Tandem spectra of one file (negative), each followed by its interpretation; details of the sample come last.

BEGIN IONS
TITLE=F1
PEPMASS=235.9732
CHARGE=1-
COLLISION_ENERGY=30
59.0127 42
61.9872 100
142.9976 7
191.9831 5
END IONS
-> Likely salt cluster ion: C4H8NO6PK-. The spectrum may be mixed. Elutes at 543 s.

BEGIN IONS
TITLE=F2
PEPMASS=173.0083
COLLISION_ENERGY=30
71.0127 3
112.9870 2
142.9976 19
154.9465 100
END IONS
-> The ion is C6H5O6-. A better scan would help confirm this. Some main peaks are unassigned, so the spectrum may be mixed. The spectrum may be mixed. Elutes at 543 s.

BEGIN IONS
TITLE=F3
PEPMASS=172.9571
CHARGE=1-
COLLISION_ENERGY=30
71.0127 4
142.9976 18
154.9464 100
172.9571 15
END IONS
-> Likely inorganic or metal-containing ion. Elutes at 544 s.

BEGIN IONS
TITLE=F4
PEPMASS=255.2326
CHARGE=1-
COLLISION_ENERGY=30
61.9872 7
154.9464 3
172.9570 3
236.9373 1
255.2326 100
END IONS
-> The ion is C16H31O2-. Elutes at 544 s.

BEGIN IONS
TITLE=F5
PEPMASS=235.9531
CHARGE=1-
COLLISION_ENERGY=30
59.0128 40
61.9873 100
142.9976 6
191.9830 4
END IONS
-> Likely inorganic or metal-containing ion. The spectrum may be mixed. Elutes at 544 s.

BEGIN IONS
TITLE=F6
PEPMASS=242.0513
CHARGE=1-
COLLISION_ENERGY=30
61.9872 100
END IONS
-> Best ion formula, uncertain: C6H12NO9-. A better scan would help confirm this. Elutes at 544 s.

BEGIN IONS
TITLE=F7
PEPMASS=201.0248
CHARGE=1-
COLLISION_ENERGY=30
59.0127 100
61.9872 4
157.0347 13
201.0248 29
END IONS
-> Mass differences fit CO2 to 157.0347. Formula: undetermined. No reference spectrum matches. Elutes at 545 s.

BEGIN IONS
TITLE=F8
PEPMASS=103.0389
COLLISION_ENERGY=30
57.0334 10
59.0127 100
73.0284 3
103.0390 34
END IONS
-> Mass differences fit CH2O2 to 57.0334. Formula: undetermined. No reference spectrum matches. Elutes at 545 s.

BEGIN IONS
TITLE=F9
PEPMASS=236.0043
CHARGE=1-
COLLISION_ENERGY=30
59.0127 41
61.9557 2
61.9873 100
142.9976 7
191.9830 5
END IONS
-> Candidate ion formulas, none certain: C6H6NO9- 0.75; C7H10NO4S2- 0.25. Assuming C6H6NO9-: fragment formulas: 142.9976 C5H3O5-, 59.0127 C2H3O2-. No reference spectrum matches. Elutes at 545 s.

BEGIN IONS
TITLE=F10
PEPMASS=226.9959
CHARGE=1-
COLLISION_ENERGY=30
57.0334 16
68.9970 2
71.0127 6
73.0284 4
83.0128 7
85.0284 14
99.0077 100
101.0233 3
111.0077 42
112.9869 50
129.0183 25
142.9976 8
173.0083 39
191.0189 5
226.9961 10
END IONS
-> Ion C6H8ClO7-, likely [M-H]- of C6H9ClO7; structure open. Elutes at 545 s.
Structure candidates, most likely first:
  O=C1OC(C(O)CO)C2(O)OC12O as [M+Cl]- (0.08)
  5-[(1S)-1,2-dihydroxyethyl]-4-hydroperoxyoxolane-2,3-dione, O=C1OC(C(O)CO)C(OO)C1=O as [M+Cl]- (0.07)
  5-[(1S)-1,2-dihydroxyethyl]-3,3-dihydroxyoxolane-2,4-dione, O=C1OC(C(O)CO)C(=O)C1(O)O as [M+Cl]- (0.06)
  O=C(O)C(O)C(O)C(Cl)C(O)C(=O)O as [M-H]- (in silico) (0.04)
  not listed (0.75)
Peak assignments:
  m/z 57.0334 C3H5O- (loss of C3H3ClO6)
  m/z 71.0127 C3H3O2- (loss of C3H5ClO5)
  m/z 83.0128 C4H3O2- (loss of C2H5ClO5)
  m/z 85.0284 C4H5O2- (loss of C2H3ClO5)
  m/z 99.0077 C4H3O3- (loss of C2H5ClO4)
  m/z 111.0077 C5H3O3- (loss of CH5ClO4)
  m/z 112.9869 C4HO4- (loss of C2H7ClO3)
  m/z 129.0183 C5H5O4- (loss of CH3ClO3)
  m/z 142.9976 C5H3O5- (loss of CH5ClO2)
  m/z 173.0083 C6H5O6- (loss of H3ClO)
  m/z 191.0189 C6H7O7- (loss of HCl)
  m/z 226.9961 C6H8ClO7- precursor

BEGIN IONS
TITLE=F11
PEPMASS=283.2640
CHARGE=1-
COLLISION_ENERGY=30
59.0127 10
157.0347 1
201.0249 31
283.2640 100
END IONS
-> Best ion formula, uncertain: C18H35O2-. Elutes at 545 s.

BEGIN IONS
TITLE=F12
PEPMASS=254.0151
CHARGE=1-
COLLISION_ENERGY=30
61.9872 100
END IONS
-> Best ion formula, uncertain: C6H8NO10-. Elutes at 546 s.

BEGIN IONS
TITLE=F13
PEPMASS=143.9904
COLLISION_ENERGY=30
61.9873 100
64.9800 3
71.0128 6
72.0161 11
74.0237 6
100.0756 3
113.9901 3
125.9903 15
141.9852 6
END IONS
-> Formula: undetermined. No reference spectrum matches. Elutes at 546 s.

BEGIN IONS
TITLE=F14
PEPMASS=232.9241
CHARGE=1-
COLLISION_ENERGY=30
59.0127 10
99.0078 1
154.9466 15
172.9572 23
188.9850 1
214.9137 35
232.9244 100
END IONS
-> Likely inorganic or metal-containing ion. Elutes at 546 s.

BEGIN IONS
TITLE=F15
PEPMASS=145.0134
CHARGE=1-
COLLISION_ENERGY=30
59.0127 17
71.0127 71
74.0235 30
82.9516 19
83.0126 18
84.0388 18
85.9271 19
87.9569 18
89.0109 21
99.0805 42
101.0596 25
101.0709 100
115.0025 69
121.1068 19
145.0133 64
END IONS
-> Mass differences fit CH2O to 115.0025, C2H2O3 to 71.0127. Formula: undetermined. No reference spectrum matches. The spectrum may be mixed. Elutes at 546 s.

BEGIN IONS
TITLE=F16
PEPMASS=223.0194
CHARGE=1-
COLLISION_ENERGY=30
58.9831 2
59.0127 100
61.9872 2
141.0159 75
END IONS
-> Likely salt cluster ion: C6H9O6Na2-. Elutes at 547 s.

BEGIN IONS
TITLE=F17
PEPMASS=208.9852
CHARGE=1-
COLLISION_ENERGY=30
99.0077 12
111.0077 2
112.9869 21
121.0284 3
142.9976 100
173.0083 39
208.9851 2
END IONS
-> [M+Cl]- of C6H6O6, probably Dehydroascorbic acid, O=C1OC(C(O)CO)C(=O)C1=O. Elutes at 547 s.
Structure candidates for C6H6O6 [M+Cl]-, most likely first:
  Dehydroascorbic acid, O=C1OC(C(O)CO)C(=O)C1=O (0.80)
  not listed (0.20)
Peak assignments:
  m/z 99.0077 C4H3O3- (loss of C2H3ClO3)
  m/z 112.9869 C4HO4- (loss of C2H5ClO2)
  m/z 142.9976 C5H3O5- (loss of CH3ClO)
  m/z 173.0083 C6H5O6- (loss of HCl)
  m/z 208.9851 C6H6ClO6- precursor

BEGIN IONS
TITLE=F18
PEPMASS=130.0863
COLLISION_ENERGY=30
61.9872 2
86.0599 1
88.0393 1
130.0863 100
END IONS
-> The ion is C6H12NO2-. Likely class: Carboxylic acids and derivatives. Elutes at 547 s.
Peak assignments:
  m/z 86.0599 C4H8NO- (loss of C2H4O)
  m/z 88.0393 C3H6NO2- (loss of C3H6)
  m/z 130.0863 C6H12NO2- precursor

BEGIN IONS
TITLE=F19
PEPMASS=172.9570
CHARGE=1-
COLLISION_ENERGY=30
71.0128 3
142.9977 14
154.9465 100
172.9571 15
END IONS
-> Likely inorganic or metal-containing ion. Elutes at 547 s.

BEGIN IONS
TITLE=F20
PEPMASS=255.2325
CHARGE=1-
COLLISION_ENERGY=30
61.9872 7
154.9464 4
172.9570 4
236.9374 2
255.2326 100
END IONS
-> The ion is C16H31O2-. Elutes at 548 s.

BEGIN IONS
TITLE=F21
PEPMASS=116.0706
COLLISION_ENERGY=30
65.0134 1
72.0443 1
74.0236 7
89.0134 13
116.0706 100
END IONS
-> Best ion formula, uncertain: C5H10NO2-. Elutes at 548 s.

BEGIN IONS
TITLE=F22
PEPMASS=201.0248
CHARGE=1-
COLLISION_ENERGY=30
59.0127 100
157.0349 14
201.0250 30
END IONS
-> Mass differences fit CO2 to 157.0349. Formula: undetermined. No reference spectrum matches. Elutes at 548 s.

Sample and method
Species: Mus musculus
Acquired on: Thermo Q Exactive HF-X Orbitrap
Preparation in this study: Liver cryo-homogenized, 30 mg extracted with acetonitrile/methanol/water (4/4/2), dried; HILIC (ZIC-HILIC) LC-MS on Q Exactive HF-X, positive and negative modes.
Method: HILIC negative mode
Genotype: hepatic Pptc7 knockout
Material: Liver
Extract: acetonitrile/methanol/water 4/4/2
Treatment: fasting 18 h
Dataset: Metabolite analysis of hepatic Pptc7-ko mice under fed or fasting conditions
